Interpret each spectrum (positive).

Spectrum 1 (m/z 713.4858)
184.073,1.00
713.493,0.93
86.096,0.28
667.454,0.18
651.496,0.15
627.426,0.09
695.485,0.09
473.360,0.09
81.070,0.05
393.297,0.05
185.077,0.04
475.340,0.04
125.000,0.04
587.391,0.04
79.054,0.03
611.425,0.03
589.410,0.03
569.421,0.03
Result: Small ions: 86.096 C5H12N+, 81.070 C6H9+. Retention time: 9.9 min.

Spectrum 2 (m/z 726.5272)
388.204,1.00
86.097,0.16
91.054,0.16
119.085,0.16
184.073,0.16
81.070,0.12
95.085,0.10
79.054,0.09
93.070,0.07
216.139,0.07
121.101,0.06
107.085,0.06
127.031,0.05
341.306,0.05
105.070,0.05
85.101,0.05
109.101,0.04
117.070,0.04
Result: Small ions: 121.101 C9H13+, 119.085 C9H11+, 107.085 C8H11+, 105.070 C8H9+, 95.085 C7H11+, 93.070 C7H9+, 91.054 C7H7+, 86.097 C5H12N+, 81.070 C6H9+, 79.054 C6H7+. Commonly read as 91.054 (benzyl or tropylium), though other structures fit. Formula candidates: C37H77NO10P+, score 0.17; C44H72NO7+, score 0.09. Retention time: 9.9 min.

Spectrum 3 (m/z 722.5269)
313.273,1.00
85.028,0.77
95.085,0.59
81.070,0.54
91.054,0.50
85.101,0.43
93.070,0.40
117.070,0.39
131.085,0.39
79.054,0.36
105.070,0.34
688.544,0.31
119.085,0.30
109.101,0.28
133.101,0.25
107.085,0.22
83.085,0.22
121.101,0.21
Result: Small ions: 133.101 C10H13+, 131.085 C10H11+, 121.101 C9H13+, 119.085 C9H11+, 117.070 C9H9+, 109.101 C8H13+, 107.085 C8H11+, 105.070 C8H9+, 95.085 C7H11+, 93.070 C7H9+, 91.054 C7H7+, 85.101 C6H13+, 85.028 C4H5O2+, 83.085 C6H11+, 81.070 C6H9+, 79.054 C6H7+. Commonly read as 91.054 (benzyl or tropylium), though other structures fit. Retention time: 9.9 min.

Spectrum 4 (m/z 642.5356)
313.273,1.00 (C19H37O3+)
95.085,0.63 (C7H11+)
589.481,0.45 (C37H65O5+ (2 H2O + NH3 lost))
109.101,0.42 (C8H13+)
81.070,0.41 (C6H9+)
277.216,0.32 (C18H29O2+)
351.253,0.31 (C21H35O4+)
85.101,0.29 (C6H13+)
227.128,0.29 (C12H19O4+)
83.086,0.29 (C6H11+)
93.070,0.25 (C7H9+)
107.086,0.23 (C8H11+)
121.101,0.20 (C9H13+)
97.101,0.20 (C7H13+)
259.206,0.19 (C18H27O+)
79.054,0.18 (C6H7+)
161.132,0.17 (C12H17+)
147.117,0.17 (C11H15+)
Result: Likely formula C37H68O7 ([M+NH4]+, ion C37H72NO7+). (p = 0.78). Retention time: 9.9 min.

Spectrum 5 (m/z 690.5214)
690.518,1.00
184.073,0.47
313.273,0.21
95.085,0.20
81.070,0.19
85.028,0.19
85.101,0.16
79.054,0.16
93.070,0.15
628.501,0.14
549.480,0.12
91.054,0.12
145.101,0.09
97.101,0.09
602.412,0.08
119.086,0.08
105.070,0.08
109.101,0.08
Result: Small ions: 145.101 C11H13+, 119.086 C9H11+, 109.101 C8H13+, 105.070 C8H9+, 97.101 C7H13+, 95.085 C7H11+, 93.070 C7H9+, 91.054 C7H7+, 85.101 C6H13+, 85.028 C4H5O2+, 81.070 C6H9+, 79.054 C6H7+. Commonly read as 91.054 (benzyl or tropylium), though other structures fit. Formula candidates: C41H73NO5P+, score 0.27. Retention time: 9.9 min.

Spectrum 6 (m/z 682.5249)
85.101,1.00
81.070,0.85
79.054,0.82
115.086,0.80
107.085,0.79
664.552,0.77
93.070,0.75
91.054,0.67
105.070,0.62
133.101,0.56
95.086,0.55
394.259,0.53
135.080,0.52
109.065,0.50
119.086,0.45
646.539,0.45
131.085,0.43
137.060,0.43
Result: Small ions: 133.101 C10H13+, 131.085 C10H11+, 119.086 C9H11+, 115.086 C5H11N2O+, 107.085 C8H11+, 105.070 C8H9+, 95.086 C7H11+, 93.070 C7H9+, 91.054 C7H7+, 85.101 C6H13+, 81.070 C6H9+, 79.054 C6H7+. Commonly read as 91.054 (benzyl or tropylium), though other structures fit. Formula candidates: C39H72NO8+, score 0.44. Retention time: 9.9 min.

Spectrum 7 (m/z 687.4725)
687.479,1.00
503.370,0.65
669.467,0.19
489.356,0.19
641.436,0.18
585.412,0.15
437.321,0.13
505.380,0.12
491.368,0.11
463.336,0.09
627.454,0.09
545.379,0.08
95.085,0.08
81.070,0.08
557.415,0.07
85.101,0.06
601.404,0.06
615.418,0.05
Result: Losses from the precursor: C2H4O2 to 627.454. Small ions: 95.085 C7H11+, 85.101 C6H13+, 81.070 C6H9+. Retention time: 9.9 min.

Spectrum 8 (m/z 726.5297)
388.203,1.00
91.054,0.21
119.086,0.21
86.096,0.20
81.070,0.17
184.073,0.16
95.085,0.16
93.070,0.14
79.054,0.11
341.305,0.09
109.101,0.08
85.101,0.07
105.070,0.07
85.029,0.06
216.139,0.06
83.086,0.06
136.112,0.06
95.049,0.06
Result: Small ions: 136.112 C9H14N+, 119.086 C9H11+, 109.101 C8H13+, 105.070 C8H9+, 95.085 C7H11+, 93.070 C7H9+, 91.054 C7H7+, 86.096 C5H12N+, 85.101 C6H13+, 85.029 C4H5O2+, 83.086 C6H11+, 81.070 C6H9+, 79.054 C6H7+. Commonly read as 91.054 (benzyl or tropylium), though other structures fit. Formula candidates: C44H72NO7+, score 0.30. Retention time: 9.9 min.

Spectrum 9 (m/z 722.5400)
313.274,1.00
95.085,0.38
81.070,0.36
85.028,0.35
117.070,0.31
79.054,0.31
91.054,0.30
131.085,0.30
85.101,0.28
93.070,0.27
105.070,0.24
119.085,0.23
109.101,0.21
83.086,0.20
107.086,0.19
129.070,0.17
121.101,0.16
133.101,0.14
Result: Small ions: 133.101 C10H13+, 131.085 C10H11+, 129.070 C10H9+, 121.101 C9H13+, 119.085 C9H11+, 117.070 C9H9+, 109.101 C8H13+, 107.086 C8H11+, 105.070 C8H9+, 95.085 C7H11+, 93.070 C7H9+, 91.054 C7H7+, 85.101 C6H13+, 85.028 C4H5O2+, 83.086 C6H11+, 81.070 C6H9+, 79.054 C6H7+. Commonly read as 91.054 (benzyl or tropylium), though other structures fit. Formula candidates: C38H76NO11+, score 0.20. Retention time: 9.9 min.

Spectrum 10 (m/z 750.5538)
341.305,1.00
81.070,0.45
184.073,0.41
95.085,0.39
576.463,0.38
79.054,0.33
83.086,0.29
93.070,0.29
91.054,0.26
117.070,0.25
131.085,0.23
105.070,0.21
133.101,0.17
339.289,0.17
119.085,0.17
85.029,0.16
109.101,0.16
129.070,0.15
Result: Small ions: 133.101 C10H13+, 131.085 C10H11+, 129.070 C10H9+, 119.085 C9H11+, 117.070 C9H9+, 109.101 C8H13+, 105.070 C8H9+, 95.085 C7H11+, 93.070 C7H9+, 91.054 C7H7+, 85.029 C4H5O2+, 83.086 C6H11+, 81.070 C6H9+, 79.054 C6H7+. Commonly read as 91.054 (benzyl or tropylium), though other structures fit. Retention time: 9.9 min.

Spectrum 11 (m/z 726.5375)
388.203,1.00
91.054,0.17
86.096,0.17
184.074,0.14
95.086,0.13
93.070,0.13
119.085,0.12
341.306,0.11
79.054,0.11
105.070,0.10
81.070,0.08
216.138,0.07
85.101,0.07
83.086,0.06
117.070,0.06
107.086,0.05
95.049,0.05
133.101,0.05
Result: Small ions: 119.085 C9H11+, 117.070 C9H9+, 107.086 C8H11+, 105.070 C8H9+, 95.086 C7H11+, 93.070 C7H9+, 91.054 C7H7+, 86.096 C5H12N+, 85.101 C6H13+, 83.086 C6H11+, 81.070 C6H9+, 79.054 C6H7+. Commonly read as 91.054 (benzyl or tropylium), though other structures fit. Retention time: 9.9 min.

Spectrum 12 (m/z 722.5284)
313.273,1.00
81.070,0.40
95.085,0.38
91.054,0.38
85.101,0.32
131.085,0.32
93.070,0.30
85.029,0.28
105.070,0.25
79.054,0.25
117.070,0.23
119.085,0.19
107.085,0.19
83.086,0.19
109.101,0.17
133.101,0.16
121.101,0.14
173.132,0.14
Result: Small ions: 173.132 C13H17+, 133.101 C10H13+, 131.085 C10H11+, 121.101 C9H13+, 119.085 C9H11+, 117.070 C9H9+, 109.101 C8H13+, 107.085 C8H11+, 105.070 C8H9+, 95.085 C7H11+, 93.070 C7H9+, 91.054 C7H7+, 85.101 C6H13+, 85.029 C4H5O2+, 83.086 C6H11+, 81.070 C6H9+, 79.054 C6H7+. Commonly read as 91.054 (benzyl or tropylium), though other structures fit. Retention time: 9.9 min.

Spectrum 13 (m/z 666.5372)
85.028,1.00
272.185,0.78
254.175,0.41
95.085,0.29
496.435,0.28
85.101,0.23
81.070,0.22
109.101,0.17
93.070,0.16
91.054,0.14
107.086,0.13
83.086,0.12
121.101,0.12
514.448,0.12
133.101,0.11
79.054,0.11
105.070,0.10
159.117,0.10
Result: Small ions: 159.117 C12H15+, 133.101 C10H13+, 121.101 C9H13+, 109.101 C8H13+, 107.086 C8H11+, 105.070 C8H9+, 95.085 C7H11+, 93.070 C7H9+, 91.054 C7H7+, 85.101 C6H13+, 85.028 C4H5O2+, 83.086 C6H11+, 81.070 C6H9+, 79.054 C6H7+. Retention time: 9.9 min.

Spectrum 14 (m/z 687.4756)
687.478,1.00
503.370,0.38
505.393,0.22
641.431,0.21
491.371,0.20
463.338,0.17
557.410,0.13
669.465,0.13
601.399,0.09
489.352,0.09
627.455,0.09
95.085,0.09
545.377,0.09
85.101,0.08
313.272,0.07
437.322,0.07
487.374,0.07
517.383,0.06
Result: Losses from the precursor: H2O to 669.465, C2H6O to 641.431, C2H4O2 to 627.455. Small ions: 95.085 C7H11+, 85.101 C6H13+. Retention time: 9.9 min.

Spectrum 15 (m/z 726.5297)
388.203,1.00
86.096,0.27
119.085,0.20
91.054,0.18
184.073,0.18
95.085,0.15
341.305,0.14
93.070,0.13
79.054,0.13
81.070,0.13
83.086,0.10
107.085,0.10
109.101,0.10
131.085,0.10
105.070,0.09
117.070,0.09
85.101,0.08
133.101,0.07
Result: Small ions: 133.101 C10H13+, 131.085 C10H11+, 119.085 C9H11+, 117.070 C9H9+, 109.101 C8H13+, 107.085 C8H11+, 105.070 C8H9+, 95.085 C7H11+, 93.070 C7H9+, 91.054 C7H7+, 86.096 C5H12N+, 85.101 C6H13+, 83.086 C6H11+, 81.070 C6H9+, 79.054 C6H7+. Commonly read as 91.054 (benzyl or tropylium), though other structures fit. Formula candidates: C44H72NO7+, score 0.33. Retention time: 10.0 min.

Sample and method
Source: Tunicata
Acquired on: 6545 Q-TOF LC/MS
Preparation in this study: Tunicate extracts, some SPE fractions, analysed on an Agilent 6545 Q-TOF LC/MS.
Method: Agilent 6545 Q-TOF LC/MS
Material: tunicate
Title: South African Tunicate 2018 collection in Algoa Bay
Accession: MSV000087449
